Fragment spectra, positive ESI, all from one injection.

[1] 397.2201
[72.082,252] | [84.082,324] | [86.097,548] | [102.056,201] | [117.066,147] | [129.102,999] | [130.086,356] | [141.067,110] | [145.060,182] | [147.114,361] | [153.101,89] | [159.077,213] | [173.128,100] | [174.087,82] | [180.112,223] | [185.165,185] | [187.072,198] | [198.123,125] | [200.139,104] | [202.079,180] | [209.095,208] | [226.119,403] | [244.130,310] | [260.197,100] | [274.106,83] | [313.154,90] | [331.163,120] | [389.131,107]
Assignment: By mass alone: 174.087 C6H12N3O3+, 145.060 C5H9N2O3+, 130.086 C6H12NO2+, 117.066 C4H9N2O2+, 102.056 C4H8NO2+, 86.097 C5H12N+. Often a marker: 86.097 (leucine or isoleucine immonium); isomers are possible. Observed at 112 s.

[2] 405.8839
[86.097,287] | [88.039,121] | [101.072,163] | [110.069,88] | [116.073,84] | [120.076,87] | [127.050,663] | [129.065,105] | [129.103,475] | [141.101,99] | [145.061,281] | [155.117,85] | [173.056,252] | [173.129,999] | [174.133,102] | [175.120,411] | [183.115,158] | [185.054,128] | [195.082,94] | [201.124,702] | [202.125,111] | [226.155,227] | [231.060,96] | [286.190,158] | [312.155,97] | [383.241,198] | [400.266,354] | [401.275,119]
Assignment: By mass alone: 173.129 C8H17N2O2+, 173.056 C6H9N2O4+, 145.061 C5H9N2O3+, 127.050 C5H7N2O2+, 88.039 C3H6NO2+. Observed at 151 s.

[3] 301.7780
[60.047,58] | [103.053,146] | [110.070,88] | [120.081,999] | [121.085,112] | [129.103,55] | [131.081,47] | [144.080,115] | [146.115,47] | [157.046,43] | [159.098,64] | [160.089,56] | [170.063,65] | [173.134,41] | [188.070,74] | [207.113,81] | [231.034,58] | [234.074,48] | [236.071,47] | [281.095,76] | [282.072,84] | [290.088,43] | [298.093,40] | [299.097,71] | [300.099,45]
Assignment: Unknown. Observed at 157 s.

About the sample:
Organism: Mus musculus
Mass spectrometer: impact
Run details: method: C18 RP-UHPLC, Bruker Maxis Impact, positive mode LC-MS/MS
